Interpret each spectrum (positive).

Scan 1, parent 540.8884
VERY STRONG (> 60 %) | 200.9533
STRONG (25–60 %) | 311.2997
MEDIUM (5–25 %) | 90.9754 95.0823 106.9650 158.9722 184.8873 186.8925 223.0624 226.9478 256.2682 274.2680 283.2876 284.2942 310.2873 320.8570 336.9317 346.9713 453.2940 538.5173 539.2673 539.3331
Likely inorganic or metal-containing ion. A better scan would help confirm this. Confidence 0.66. Observed at 6.8 min.

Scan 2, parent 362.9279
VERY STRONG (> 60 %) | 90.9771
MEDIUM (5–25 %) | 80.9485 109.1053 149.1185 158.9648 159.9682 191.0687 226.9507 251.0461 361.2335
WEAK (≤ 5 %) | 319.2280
Likely inorganic or metal-containing ion. Confidence 0.80. Observed at 6.8 min.

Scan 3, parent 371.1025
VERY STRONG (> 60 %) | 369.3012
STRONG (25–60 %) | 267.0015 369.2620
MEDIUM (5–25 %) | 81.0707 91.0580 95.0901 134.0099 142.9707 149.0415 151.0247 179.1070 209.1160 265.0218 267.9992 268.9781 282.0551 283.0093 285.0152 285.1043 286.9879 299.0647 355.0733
Likely siloxane background ion. A better scan would help confirm this. Confidence 0.93. Observed at 6.8 min.

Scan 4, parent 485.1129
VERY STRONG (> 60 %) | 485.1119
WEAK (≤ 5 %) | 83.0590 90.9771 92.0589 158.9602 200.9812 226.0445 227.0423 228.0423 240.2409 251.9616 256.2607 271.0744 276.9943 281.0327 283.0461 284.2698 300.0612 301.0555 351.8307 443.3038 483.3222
The ion is C23H21F3N2NaO3S+. This ion alone may not settle the call. Observed at 6.8 min.

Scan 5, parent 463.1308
VERY STRONG (> 60 %) | 225.0435 299.0629
STRONG (25–60 %) | 223.0645 281.0505 300.0607
MEDIUM (5–25 %) | 149.0474 207.0322 208.0367 224.0656 226.0479 227.0415 282.0574 283.0474 285.0133 286.0118 297.0844 301.0598 355.0716
WEAK (≤ 5 %) | 151.0248 303.0164 356.0677 357.0661
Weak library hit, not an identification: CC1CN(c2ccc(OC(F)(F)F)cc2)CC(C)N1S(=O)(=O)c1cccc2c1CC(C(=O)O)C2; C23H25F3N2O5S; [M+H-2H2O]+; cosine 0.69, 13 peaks. Observed at 6.8 min.

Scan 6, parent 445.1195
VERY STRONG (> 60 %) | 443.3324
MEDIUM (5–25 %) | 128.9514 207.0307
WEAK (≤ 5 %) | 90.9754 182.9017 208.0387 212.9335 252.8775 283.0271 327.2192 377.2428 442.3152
Best ion formula, uncertain: C23H20F3N2O2S+. This ion alone may not settle the call. Much of the strong signal is not assigned to this ion. Observed at 6.8 min.

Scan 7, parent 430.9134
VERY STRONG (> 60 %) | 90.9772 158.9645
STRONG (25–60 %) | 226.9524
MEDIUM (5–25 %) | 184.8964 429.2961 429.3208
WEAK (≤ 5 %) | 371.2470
Likely inorganic or metal-containing ion. Confidence 0.80. Observed at 6.9 min.

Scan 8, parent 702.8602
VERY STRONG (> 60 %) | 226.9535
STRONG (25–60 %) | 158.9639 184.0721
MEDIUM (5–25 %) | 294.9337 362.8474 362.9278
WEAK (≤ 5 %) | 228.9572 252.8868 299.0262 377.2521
Probably not a sample metabolite as such: salt cluster ion, C7H14O21P2Na9+. A better scan would help confirm this. Confidence 0.79. Observed at 6.9 min.

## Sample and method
Instrument: maXis
Method: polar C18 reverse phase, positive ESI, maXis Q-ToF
Run type: blank
Project: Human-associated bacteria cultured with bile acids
